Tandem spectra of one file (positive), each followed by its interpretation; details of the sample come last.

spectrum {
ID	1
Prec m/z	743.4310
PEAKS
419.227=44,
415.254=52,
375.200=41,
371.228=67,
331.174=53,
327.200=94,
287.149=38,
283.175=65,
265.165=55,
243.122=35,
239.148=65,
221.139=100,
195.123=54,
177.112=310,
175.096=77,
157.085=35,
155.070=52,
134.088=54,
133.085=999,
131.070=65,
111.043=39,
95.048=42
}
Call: Ranked ion formulas (unconfirmed): C42H63O11+ (96% of fragment height). RT 6.1 min.

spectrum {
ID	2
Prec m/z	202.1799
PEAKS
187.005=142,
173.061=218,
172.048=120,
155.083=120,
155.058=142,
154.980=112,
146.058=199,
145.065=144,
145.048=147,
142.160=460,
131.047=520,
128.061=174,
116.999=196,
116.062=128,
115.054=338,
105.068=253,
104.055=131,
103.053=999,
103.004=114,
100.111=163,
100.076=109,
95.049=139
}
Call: Losses from the precursor: C2H4O2 to 142.160. Fragments with one fitting formula: 142.160 C9H20N+, 100.111 C6H14N+. RT 6.2 min.

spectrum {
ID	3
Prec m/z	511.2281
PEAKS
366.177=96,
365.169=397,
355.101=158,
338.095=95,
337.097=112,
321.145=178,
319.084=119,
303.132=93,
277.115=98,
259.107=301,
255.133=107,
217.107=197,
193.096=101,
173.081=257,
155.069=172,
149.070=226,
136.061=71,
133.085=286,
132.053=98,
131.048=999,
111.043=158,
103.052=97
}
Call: Losses from the precursor: C6H10O4 to 365.169. Ranked ion formulas (unconfirmed): C24H35N2O10+ (96% of fragment height). RT 6.3 min.

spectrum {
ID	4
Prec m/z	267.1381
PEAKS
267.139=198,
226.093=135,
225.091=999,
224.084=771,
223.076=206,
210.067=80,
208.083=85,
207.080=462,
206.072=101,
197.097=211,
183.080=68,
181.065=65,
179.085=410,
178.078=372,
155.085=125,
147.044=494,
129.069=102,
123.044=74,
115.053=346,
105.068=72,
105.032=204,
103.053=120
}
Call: Reads as calcium adduct ion (CaC15H24Na+). Confidence 0.63. RT 6.4 min.

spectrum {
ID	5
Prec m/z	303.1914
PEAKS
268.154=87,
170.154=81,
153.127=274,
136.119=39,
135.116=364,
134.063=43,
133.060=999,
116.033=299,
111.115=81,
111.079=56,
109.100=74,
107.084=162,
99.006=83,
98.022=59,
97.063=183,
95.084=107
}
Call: Ion C14H27N2O5+, likely [M+H]+ of C14H26N2O5; structure open. This scan alone may not settle the call. Confidence 0.84. RT 6.5 min.
Fragment ions: 268.154 C14H22NO4+ (H2O + NH3 lost); 170.154 C10H20NO+; 153.127 C10H17O+; 135.116 C10H15+; 133.060 C4H9N2O3+; 116.033 C4H6NO3+; 111.115 C8H15+; 111.079 C7H11O+; 109.100 C8H13+; 107.084 C8H11+; 99.006 C4H3O3+; 98.022 C4H4NO2+; 97.063 C6H9O+; 95.084 C7H11+

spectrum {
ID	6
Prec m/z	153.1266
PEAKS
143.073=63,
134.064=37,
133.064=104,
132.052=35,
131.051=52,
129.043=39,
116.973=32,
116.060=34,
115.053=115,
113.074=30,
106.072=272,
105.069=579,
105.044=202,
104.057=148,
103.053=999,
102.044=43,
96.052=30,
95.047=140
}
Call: The ion is C10H17O+. Much of the strong signal is not assigned to this ion. RT 6.5 min.

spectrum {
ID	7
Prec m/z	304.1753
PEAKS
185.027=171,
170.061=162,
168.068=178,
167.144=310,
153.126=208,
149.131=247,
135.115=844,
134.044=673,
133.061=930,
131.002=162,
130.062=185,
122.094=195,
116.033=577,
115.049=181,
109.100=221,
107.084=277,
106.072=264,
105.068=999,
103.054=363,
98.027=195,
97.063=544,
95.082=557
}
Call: Ion C14H26NO6+, likely [M+H]+ of C14H25NO6; structure open. This scan alone may not settle the call. Confidence 0.71. RT 6.9 min.
Fragment ions: 153.126 C10H17O+; 149.131 C11H17+; 135.115 C10H15+; 134.044 C4H8NO4+; 122.094 C8H12N+; 116.033 C4H6NO3+; 109.100 C8H13+; 107.084 C8H11+; 105.068 C8H9+; 103.054 C8H7+; 97.063 C6H9O+
Chance of each structure for C14H25NO6 [M+H]+: 0.11 3-hydroxydecanoyl aspartic acid, CCCCCCCC(O)CC(=O)NC(CC(=O)O)C(=O)O (in silico); 0.89 other

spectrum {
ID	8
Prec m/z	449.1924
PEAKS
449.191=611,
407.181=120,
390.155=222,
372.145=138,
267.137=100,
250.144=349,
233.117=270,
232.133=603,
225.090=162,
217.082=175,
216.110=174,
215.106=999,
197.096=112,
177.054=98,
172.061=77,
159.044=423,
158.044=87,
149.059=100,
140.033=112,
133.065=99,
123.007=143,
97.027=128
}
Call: [M+H]+ of C22H28N2O8; a weak lead is CC(=O)NC1CC(=O)OC1C(O)C(=O)NC(CC(C)C)C1Cc2cccc(O)c2C(=O)O1 or something close to it. Confidence 0.52. RT 6.9 min.
Fragment ions: 449.191 C22H29N2O8+ (precursor); 407.181 C20H27N2O7+ (C2H2O lost); 390.155 C20H24NO7+ (C2H5NO lost); 372.145 C20H22NO6+ (C2H7NO2 lost); 267.137 C18H19O2+; 250.144 C14H20NO3+; 233.117 C14H17O3+; 232.133 C14H18NO2+; 225.090 C15H13O2+; 217.082 C8H13N2O5+; 215.106 C14H15O2+; 197.096 C14H13O+; 177.054 C10H9O3+; 172.061 C7H10NO4+; 159.044 C10H7O2+; 158.044 C6H8NO4+; 149.059 C9H9O2+; 140.033 C6H6NO3+; 133.065 C9H9O+; 97.027 C5H5O2+
Chance of each structure for C22H28N2O8 [M+H]+: 0.42 CC(=O)NC1CC(=O)OC1C(O)C(=O)NC(CC(C)C)C1Cc2cccc(O)c2C(=O)O1; 0.58 other

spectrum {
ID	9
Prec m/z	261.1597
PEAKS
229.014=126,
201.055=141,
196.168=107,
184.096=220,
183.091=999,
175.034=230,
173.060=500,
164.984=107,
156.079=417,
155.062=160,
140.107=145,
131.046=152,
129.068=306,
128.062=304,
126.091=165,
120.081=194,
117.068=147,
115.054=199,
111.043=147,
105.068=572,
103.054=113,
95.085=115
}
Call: Ranked ion formulas (unconfirmed): C15H21N2O2+ (75% of fragment height). RT 6.9 min.

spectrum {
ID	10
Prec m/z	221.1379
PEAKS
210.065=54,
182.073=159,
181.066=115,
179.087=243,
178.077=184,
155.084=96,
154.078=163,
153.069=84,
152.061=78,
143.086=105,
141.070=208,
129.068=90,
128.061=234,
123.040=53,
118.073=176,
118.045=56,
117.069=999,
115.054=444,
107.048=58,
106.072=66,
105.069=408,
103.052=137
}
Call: Ranked ion formulas (unconfirmed): C11H17N4O+ (54% of fragment height). RT 7.0 min.

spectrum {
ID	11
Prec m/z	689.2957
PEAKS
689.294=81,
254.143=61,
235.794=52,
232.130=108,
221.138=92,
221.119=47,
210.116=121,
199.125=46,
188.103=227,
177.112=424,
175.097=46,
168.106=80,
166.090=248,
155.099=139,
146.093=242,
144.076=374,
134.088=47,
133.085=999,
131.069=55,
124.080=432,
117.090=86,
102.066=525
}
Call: Not annotated. RT 7.2 min.

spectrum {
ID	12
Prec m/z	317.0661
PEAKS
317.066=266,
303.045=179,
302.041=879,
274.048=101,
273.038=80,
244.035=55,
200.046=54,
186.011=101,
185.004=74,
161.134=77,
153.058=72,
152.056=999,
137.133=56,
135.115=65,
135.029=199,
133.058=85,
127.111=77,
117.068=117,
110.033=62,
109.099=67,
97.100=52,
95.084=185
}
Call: Ion formula probably C16H13O7+. RT 7.3 min.

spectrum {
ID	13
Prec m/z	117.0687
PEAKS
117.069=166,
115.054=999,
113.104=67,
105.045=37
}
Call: Ion formula probably C9H9+. RT 7.4 min.

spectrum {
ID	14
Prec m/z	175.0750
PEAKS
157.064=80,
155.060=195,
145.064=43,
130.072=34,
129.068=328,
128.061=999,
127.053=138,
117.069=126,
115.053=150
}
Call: Ion C11H11O2+, likely [M+H]+ of C11H10O2; structure open. Confidence 0.78. RT 7.4 min.
Fragment ions: 157.064 C11H9O+ (H2O lost); 145.064 C10H9O+ (CH2O lost); 129.068 C10H9+ (CH2O2 lost); 127.053 C10H7+ (CH4O2 lost); 117.069 C9H9+ (C2H2O2 lost); 115.053 C9H7+ (C2H4O2 lost)

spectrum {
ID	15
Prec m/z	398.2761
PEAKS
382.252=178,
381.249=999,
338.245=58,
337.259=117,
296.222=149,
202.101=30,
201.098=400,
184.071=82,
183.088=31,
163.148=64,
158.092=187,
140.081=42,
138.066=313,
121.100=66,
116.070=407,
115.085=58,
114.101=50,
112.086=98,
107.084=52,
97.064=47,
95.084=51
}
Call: Losses from the precursor: NH3 to 381.249. Fragments with one fitting formula: 163.148 C12H19+, 116.070 C5H10NO2+, 115.085 C5H11N2O+. Ranked ion formulas (unconfirmed): C19H36N5O4+ (100% of fragment height); C22H37N3NaO2+ (94% of fragment height). RT 7.5 min.

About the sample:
Organism or sample type: Photorhabdus or Xenorhabdus
Instrument: impact
Preparation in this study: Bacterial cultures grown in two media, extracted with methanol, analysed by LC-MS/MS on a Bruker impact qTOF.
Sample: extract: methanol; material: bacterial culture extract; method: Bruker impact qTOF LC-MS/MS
Project: PhotoXeno Thai screen
Tags: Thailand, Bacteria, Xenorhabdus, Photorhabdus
